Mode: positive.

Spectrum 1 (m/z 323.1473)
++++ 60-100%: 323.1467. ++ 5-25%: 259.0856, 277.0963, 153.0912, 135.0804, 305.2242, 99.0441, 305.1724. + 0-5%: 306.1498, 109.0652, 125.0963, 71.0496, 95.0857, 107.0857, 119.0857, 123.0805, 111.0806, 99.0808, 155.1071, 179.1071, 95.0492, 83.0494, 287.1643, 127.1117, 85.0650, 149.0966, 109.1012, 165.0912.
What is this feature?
The ion is C15H24NaO6+. Another ion of the same compound would help confirm this. Elutes at 3.3 min.
Peaks: 323.1467 precursor; 179.1071 C11H15O2+ (C4H9NaO4 lost); 165.0912 C10H13O2+ (C5H11NaO4 lost); 155.1071 C9H15O2+ (C6H9NaO4 lost); 153.0912 C9H13O2+ (C6H11NaO4 lost); 149.0966 C10H13O+ (C5H11NaO5 lost); 135.0804 C9H11O+ (C6H13NaO5 lost); 127.1117 C8H15O+ (C7H9NaO5 lost); 125.0963 C8H13O+ (C7H11NaO5 lost); 123.0805 C8H11O+; 119.0857 C9H11+; 111.0806 C7H11O+; 109.1012 C8H13+; 109.0652 C7H9O+; 107.0857 C8H11+; 99.0808 C6H11O+; 99.0441 C5H7O2+; 95.0857 C7H11+; 95.0492 C6H7O+; 85.0650 C5H9O+; 83.0494 C5H7O+; 71.0496 C4H7O+

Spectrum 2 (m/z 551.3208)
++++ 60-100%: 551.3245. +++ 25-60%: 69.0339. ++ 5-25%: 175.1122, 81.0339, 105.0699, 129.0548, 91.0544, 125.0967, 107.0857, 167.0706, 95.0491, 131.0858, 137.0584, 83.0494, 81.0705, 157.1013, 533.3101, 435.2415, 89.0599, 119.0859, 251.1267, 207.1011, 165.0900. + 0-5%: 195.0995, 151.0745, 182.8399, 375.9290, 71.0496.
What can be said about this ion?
Precursor loses H2O to 533.3101. By mass alone: 157.1013 C12H13+, 131.0858 C10H11+, 129.0548 C6H9O3+, 125.0967 C8H13O+, 119.0859 C9H11+, 107.0857 C8H11+, 105.0699 C8H9+, 95.0491 C6H7O+, 91.0544 C7H7+, 89.0599 C4H9O2+, 83.0494 C5H7O+, 81.0705 C6H9+, 81.0339 C5H5O+, 71.0496 C4H7O+, 69.0339 C4H5O+. Commonly read as 91.0544 (benzyl or tropylium), 89.0599 (polyethylene glycol unit), though other structures fit. Elutes at 3.3 min.

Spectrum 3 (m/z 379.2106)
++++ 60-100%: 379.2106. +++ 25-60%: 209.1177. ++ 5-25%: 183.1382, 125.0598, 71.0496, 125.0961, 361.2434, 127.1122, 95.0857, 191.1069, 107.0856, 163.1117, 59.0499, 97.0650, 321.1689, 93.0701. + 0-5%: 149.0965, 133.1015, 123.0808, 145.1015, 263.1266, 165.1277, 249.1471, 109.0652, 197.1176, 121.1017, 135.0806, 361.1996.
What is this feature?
Tentative composition C21H31O6+. Another ion of the same compound would help confirm this. Elutes at 3.3 min.
Peaks: 379.2106 precursor; 321.1689 C18H25O5+ (C3H6O lost); 209.1177 C12H17O3+ (C9H14O3 lost); 197.1176 C11H17O3+ (C10H14O3 lost); 191.1069 C12H15O2+ (C9H16O4 lost); 183.1382 C11H19O2+ (C10H12O4 lost); 165.1277 C11H17O+; 163.1117 C11H15O+; 149.0965 C10H13O+; 145.1015 C11H13+; 135.0806 C9H11O+; 133.1015 C10H13+; 127.1122 C8H15O+; 125.0961 C8H13O+; 125.0598 C7H9O2+; 123.0808 C8H11O+; 121.1017 C9H13+; 109.0652 C7H9O+; 107.0856 C8H11+; 97.0650 C6H9O+; 95.0857 C7H11+; 93.0701 C7H9+; 71.0496 C4H7O+; 59.0499 C3H7O+

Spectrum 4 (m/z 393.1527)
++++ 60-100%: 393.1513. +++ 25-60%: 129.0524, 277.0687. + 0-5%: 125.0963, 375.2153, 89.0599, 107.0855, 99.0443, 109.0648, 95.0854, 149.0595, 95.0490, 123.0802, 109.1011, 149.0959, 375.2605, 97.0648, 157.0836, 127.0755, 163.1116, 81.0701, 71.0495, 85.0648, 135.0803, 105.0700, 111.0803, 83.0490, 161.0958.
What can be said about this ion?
C18H26NaO8+; most likely C18H26O8 as [M+Na]+. No structure assigned. Elutes at 3.3 min.
Peaks: 393.1513 precursor; 277.0687 C12H14NaO6+ (C6H12O2 lost); 163.1116 C11H15O+; 161.0958 C11H13O+; 157.0836 C6H14NaO3+; 149.0959 C10H13O+; 149.0595 C9H9O2+; 135.0803 C9H11O+; 129.0524 C4H10NaO3+; 127.0755 C7H11O2+; 125.0963 C8H13O+; 123.0802 C8H11O+; 111.0803 C7H11O+; 109.1011 C8H13+; 109.0648 C7H9O+; 107.0855 C8H11+; 105.0700 C8H9+; 99.0443 C5H7O2+; 97.0648 C6H9O+; 95.0854 C7H11+; 95.0490 C6H7O+; 89.0599 C4H9O2+; 85.0648 C5H9O+; 83.0490 C5H7O+; 81.0701 C6H9+; 71.0495 C4H7O+

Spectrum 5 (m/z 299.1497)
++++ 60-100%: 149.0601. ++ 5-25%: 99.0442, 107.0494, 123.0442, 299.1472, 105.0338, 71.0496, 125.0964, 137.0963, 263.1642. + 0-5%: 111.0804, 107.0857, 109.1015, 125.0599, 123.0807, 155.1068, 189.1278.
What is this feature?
[M+H]+ of C15H22O6; best candidate, uncertain: 2-[2-[2-(2-hydroxyethoxy)ethoxy]ethoxy]ethyl benzoate, O=C(OCCOCCOCCOCCO)c1ccccc1. Elutes at 3.4 min.
Peaks: 299.1472 precursor; 149.0601 C9H9O2+ (C6H14O4 lost); 137.0963 C9H13O+ (C6H10O5 lost); 125.0964 C8H13O+ (C7H10O5 lost); 123.0442 C7H7O2+ (C8H16O4 lost); 111.0804 C7H11O+ (C8H12O5 lost); 107.0857 C8H11+ (C7H12O6 lost); 107.0494 C7H7O+ (C8H16O5 lost); 105.0338 C7H5O+ (C8H18O5 lost); 99.0442 C5H7O2+; 71.0496 C4H7O+
Possible structures for C15H22O6 [M+H]+ (probability): 2-[2-[2-(2-hydroxyethoxy)ethoxy]ethoxy]ethyl benzoate, O=C(OCCOCCOCCOCCO)c1ccccc1 (0.62); something else (0.38)

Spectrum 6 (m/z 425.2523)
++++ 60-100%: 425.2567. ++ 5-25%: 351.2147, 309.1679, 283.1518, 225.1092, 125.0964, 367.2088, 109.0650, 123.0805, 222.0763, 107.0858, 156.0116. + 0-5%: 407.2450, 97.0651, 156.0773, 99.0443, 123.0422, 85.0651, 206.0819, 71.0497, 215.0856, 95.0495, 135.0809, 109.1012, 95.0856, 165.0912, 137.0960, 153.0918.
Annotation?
By mass alone: 156.0773 C6H10N3O2+, 153.0918 C9H13O2+, 137.0960 C9H13O+, 135.0809 C9H11O+, 125.0964 C8H13O+, 123.0805 C8H11O+, 109.1012 C8H13+, 109.0650 C7H9O+, 107.0858 C8H11+, 99.0443 C5H7O2+, 97.0651 C6H9O+, 95.0856 C7H11+, 95.0495 C6H7O+, 85.0651 C5H9O+, 71.0497 C4H7O+. Candidate ion formulas, none certain: C19H33N6O5+ (91% of fragment height). Elutes at 3.3 min.

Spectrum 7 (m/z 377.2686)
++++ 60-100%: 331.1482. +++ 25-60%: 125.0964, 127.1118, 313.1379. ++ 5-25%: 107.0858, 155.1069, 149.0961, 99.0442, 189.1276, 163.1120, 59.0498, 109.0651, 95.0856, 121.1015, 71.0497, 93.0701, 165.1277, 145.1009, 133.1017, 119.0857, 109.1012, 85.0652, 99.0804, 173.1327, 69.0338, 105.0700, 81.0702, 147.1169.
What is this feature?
By mass alone: 173.1327 C13H17+, 165.1277 C11H17O+, 163.1120 C11H15O+, 155.1069 C9H15O2+, 149.0961 C10H13O+, 147.1169 C11H15+, 145.1009 C11H13+, 133.1017 C10H13+, 127.1118 C8H15O+, 125.0964 C8H13O+, 121.1015 C9H13+, 119.0857 C9H11+, 109.1012 C8H13+, 109.0651 C7H9O+, 107.0858 C8H11+, 105.0700 C8H9+, 99.0804 C6H11O+, 99.0442 C5H7O2+, 95.0856 C7H11+, 93.0701 C7H9+, 85.0652 C5H9O+, 81.0702 C6H9+, 71.0497 C4H7O+, 69.0338 C4H5O+, 59.0498 C3H7O+. Elutes at 3.4 min.

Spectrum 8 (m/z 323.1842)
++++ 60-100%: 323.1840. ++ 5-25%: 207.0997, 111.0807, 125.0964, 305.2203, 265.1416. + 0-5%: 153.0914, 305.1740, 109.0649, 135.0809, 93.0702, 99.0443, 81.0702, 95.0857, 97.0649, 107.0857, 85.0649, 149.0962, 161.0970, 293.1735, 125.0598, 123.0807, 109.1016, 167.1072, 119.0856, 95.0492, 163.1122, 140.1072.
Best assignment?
Precursor loses H2O to 305.1740, CH2O to 293.1735. By mass alone: 167.1072 C10H15O2+, 163.1122 C11H15O+, 153.0914 C9H13O2+, 149.0962 C10H13O+, 140.1072 C8H14NO+, 135.0809 C9H11O+, 125.0964 C8H13O+, 125.0598 C7H9O2+, 123.0807 C8H11O+, 119.0856 C9H11+, 111.0807 C7H11O+, 109.1016 C8H13+, 109.0649 C7H9O+, 107.0857 C8H11+, 99.0443 C5H7O2+, 97.0649 C6H9O+, 95.0857 C7H11+, 95.0492 C6H7O+, 93.0702 C7H9+, 85.0649 C5H9O+, 81.0702 C6H9+. Elutes at 3.2 min.

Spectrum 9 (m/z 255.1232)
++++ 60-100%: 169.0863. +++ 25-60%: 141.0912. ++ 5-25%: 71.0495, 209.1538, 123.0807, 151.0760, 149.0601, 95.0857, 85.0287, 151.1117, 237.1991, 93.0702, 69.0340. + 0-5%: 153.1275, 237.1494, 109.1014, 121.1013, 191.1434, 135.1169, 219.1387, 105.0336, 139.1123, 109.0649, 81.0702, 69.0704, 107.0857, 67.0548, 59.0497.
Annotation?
C13H19O5+; most likely C13H18O5 as [M+H]+. No structure assigned. Elutes at 3.3 min.
Peaks: 169.0863 C9H13O3+ (C4H6O2 lost); 153.1275 C10H17O+ (C3H2O4 lost); 151.1117 C10H15O+ (C3H4O4 lost); 151.0760 C9H11O2+ (C4H8O3 lost); 149.0601 C9H9O2+ (C4H10O3 lost); 141.0912 C8H13O2+ (C5H6O3 lost); 123.0807 C8H11O+ (C5H8O4 lost); 121.1013 C9H13+ (C4H6O5 lost); 109.1014 C8H13+ (C5H6O5 lost); 95.0857 C7H11+ (C6H8O5 lost); 93.0702 C7H9+ (C6H10O5 lost); 85.0287 C4H5O2+ (C9H14O3 lost); 71.0495 C4H7O+ (C9H12O4 lost); 69.0340 C4H5O+ (C9H14O4 lost)

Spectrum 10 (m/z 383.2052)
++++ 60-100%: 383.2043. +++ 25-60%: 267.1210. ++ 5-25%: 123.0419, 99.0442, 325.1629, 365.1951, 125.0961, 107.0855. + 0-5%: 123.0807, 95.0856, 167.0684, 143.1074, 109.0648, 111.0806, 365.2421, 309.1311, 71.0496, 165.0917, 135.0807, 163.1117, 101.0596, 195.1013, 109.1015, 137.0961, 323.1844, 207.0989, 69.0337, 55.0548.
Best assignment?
C18H32NaO7+; most likely C18H32O7 as [M+Na]+. No structure assigned. A better scan would help confirm this. Elutes at 3.2 min.
Peaks: 383.2043 precursor; 365.1951 C18H30NaO6+ (H2O lost); 325.1629 C15H26NaO6+ (C3H6O lost); 323.1844 C16H28NaO5+ (C2H4O2 lost); 309.1311 C14H22NaO6+ (C4H10O lost); 267.1210 C12H20NaO5+ (C6H12O2 lost); 207.0989 C10H16NaO3+ (C8H16O4 lost); 195.1013 C11H15O3+ (C7H17NaO4 lost); 167.0684 C7H12NaO3+; 165.0917 C10H13O2+; 163.1117 C11H15O+; 143.1074 C8H15O2+; 137.0961 C9H13O+; 135.0807 C9H11O+; 125.0961 C8H13O+; 123.0807 C8H11O+; 123.0419 C5H8NaO2+; 111.0806 C7H11O+; 109.1015 C8H13+; 109.0648 C7H9O+; 107.0855 C8H11+; 101.0596 C5H9O2+; 99.0442 C5H7O2+; 95.0856 C7H11+; 71.0496 C4H7O+; 69.0337 C4H5O+; 55.0548 C4H7+

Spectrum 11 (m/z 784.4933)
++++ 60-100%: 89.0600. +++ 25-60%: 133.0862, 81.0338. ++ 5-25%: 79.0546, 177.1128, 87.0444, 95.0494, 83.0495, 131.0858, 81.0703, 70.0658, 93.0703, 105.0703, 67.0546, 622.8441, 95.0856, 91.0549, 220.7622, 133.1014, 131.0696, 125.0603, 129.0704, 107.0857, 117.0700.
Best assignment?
Likely HO-PEG17-OH, OCCOCCOCCOCCOCCOCCOCCOCCOCCOCCOCCOCCOCCOCCOCCOCCOCCO (C34H70O18, [M+NH4]+). A better scan would help confirm this. Elutes at 3.0 min.
Peaks: 177.1128 C8H17O4+ (*CCOCCOCCOCCO); 133.1014 C10H13+; 133.0862 C6H13O3+ (*CCOCCOCCO); 131.0858 C10H11+; 131.0696 C6H11O3+; 129.0704 C10H9+; 125.0603 C7H9O2+; 117.0700 C9H9+; 107.0857 C8H11+; 105.0703 C8H9+; 95.0856 C7H11+; 95.0494 C6H7O+; 93.0703 C7H9+; 91.0549 C7H7+; 89.0600 C4H9O2+ (*CCOCCO); 87.0444 C4H7O2+; 83.0495 C5H7O+; 81.0703 C6H9+; 81.0338 C5H5O+; 79.0546 C6H7+; 67.0546 C5H7+
Possible structures for C34H70O18 [M+NH4]+ (probability): HO-PEG17-OH, OCCOCCOCCOCCOCCOCCOCCOCCOCCOCCOCCOCCOCCOCCOCCOCCOCCO (0.70); something else (0.30)

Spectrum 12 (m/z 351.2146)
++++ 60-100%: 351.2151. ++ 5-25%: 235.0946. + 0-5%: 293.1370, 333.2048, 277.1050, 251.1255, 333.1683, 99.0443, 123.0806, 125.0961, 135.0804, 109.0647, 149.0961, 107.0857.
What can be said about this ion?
C18H32NaO5+; most likely C18H32O5 as [M+Na]+. No structure assigned. Elutes at 3.2 min.
Peaks: 351.2151 precursor; 333.2048 C18H30NaO4+ (H2O lost); 293.1370 C14H22NaO5+ (C4H10 lost); 251.1255 C12H20NaO4+ (C6H12O lost); 235.0946 C11H16NaO4+ (C7H16O lost)

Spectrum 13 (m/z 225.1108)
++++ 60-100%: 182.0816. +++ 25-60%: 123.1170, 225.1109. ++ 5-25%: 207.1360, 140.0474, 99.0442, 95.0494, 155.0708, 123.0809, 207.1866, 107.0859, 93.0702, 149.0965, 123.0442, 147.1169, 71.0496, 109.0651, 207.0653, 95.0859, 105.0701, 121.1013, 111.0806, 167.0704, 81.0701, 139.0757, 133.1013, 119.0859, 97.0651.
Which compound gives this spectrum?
Tentative composition C10H18NaO4+. A better scan would help confirm this. Elutes at 3.3 min.

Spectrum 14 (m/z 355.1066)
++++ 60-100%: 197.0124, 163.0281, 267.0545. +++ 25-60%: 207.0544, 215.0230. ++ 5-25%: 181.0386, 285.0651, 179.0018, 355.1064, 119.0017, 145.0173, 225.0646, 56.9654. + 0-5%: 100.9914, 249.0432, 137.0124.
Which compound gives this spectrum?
Reads as metal adduct ion. Elutes at 3.1 min.

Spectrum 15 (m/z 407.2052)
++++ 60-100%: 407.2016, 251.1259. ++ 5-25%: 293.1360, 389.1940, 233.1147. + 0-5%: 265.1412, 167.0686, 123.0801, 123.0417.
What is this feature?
Precursor loses H2O to 389.1940. Candidate ion formulas, none certain: C20H32NaO7+ (93% of fragment height). Top candidate: [M+Na]+ of C20H32O7. Assuming C20H32NaO7+: peaks explained: 389.1940 C20H30NaO6+, 293.1360 C14H22NaO5+, 265.1412 C13H22NaO4+, 251.1259 C12H20NaO4+, 233.1147 C12H18NaO3+, 167.0686 C7H12NaO3+. Elutes at 3.4 min.

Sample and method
Species: Homo sapiens
Acquired on: Q Exactive
Time: day 22
Extract: methanol-water (4:1)
Material: saliva swab
Clinical group: Staphylococcus aureus device infection
Treatment: bacteriophage therapy with antibiotics
Method: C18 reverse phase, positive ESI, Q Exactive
Title: Bacteriophage
Accession: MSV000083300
